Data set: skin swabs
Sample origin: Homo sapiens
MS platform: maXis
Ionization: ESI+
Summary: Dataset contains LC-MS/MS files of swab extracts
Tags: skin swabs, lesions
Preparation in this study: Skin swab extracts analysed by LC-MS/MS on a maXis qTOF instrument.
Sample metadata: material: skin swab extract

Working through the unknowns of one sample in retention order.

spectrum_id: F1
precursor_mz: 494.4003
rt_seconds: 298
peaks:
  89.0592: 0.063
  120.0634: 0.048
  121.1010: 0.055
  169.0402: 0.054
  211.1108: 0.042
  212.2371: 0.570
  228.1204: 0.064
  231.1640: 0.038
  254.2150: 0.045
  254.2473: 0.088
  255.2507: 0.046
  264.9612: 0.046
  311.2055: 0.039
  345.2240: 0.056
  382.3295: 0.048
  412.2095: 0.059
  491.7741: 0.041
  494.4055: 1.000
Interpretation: Ion formula probably C26H56NO7+. A better scan would help confirm this.
Peak assignments: 494.4055 precursor; 382.3295 C23H44NO3+; 311.2055 C14H31O7+; 254.2473 C16H32NO+; 228.1204 C11H18NO4+; 212.2371 C14H30N+; 121.1010 C9H13+

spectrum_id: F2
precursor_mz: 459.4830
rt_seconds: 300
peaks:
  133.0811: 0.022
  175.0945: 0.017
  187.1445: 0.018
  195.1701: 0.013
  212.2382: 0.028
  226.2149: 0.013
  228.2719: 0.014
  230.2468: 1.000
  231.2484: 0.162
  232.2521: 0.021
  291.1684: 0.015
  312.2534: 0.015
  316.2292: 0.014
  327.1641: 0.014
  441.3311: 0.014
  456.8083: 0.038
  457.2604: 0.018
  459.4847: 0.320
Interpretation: Ion formula probably C28H63N2O2+. A better scan would help confirm this.
Peak assignments: 459.4847 precursor; 230.2468 C14H32NO+

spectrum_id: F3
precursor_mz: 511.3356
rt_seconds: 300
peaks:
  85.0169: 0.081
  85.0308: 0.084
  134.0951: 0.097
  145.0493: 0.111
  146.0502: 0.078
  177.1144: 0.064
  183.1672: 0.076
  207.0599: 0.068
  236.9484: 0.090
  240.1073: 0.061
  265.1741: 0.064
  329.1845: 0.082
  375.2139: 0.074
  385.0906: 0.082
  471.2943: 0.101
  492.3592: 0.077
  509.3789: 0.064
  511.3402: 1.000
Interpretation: Ion formula probably C30H48NaO5+. This ion alone may not settle the call.

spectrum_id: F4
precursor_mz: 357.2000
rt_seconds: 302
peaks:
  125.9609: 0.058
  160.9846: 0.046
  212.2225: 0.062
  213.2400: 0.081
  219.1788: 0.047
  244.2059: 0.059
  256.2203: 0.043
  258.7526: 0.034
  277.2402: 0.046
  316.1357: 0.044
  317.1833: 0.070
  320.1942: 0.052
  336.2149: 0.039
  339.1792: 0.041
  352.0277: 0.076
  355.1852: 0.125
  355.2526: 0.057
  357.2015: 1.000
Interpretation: Ion formula probably C20H30NaO4+. This ion alone may not settle the call.

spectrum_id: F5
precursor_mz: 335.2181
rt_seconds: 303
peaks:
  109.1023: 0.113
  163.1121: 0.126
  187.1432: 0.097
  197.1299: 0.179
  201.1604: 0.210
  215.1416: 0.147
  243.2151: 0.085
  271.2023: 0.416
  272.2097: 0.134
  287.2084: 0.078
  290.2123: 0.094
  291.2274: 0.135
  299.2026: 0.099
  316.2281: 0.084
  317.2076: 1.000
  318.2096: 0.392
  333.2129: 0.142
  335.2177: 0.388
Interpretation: Ion formula probably C20H31O4+.
Peak assignments: 317.2076 C20H29O3+ loss of H2O; 299.2026 C20H27O2+ loss of 2 H2O; 271.2023 C19H27O+ loss of CH2O2 + H2O; 215.1416 C15H19O+; 163.1121 C11H15O+; 109.1023 C8H13+

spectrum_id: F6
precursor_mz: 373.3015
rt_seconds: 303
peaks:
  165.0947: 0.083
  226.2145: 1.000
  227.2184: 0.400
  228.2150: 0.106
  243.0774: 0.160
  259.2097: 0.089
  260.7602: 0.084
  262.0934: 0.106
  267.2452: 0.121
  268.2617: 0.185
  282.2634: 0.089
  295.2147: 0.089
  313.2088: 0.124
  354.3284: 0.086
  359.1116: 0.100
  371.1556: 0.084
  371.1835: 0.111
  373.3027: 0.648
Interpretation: Likely formula C20H40N2O4 ([M+H]+, ion C20H41N2O4+). A better scan would help confirm this.
Peak assignments: 373.3027 precursor; 268.2617 C17H34NO+; 267.2452 C16H31N2O+; 226.2145 C14H28NO+
Chance of each structure for C20H40N2O4 [M+H]+: 0.43 CCCCCCCCCCCCCC(=O)NCCN(CCO)CC(=O)O; 0.57 not listed

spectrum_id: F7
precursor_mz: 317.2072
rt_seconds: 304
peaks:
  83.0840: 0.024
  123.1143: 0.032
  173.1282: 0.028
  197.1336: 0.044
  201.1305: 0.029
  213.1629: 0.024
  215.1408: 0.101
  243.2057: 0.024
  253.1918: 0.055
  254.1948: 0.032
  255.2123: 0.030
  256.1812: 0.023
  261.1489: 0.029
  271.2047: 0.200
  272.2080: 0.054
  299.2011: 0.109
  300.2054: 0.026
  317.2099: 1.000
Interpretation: Ion formula probably C20H29O3+.
Peak assignments: 317.2099 precursor; 299.2011 C20H27O2+ loss of H2O; 271.2047 C19H27O+ loss of CH2O2; 261.1489 C16H21O3+ loss of C4H8; 255.2123 C19H27+ loss of CH2O3; 253.1918 C19H25+ loss of CH2O2 + H2O; 215.1408 C15H19O+; 213.1629 C16H21+; 197.1336 C15H17+; 83.0840 C6H11+

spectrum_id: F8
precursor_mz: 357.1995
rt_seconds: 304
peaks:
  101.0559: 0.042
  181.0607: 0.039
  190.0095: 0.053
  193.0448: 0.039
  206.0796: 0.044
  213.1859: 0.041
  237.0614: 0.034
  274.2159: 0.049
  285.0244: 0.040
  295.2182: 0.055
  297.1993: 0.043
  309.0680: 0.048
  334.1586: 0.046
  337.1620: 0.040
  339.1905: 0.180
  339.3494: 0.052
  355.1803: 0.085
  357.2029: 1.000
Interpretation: Ion formula probably C20H30NaO4+. A better scan would help confirm this.
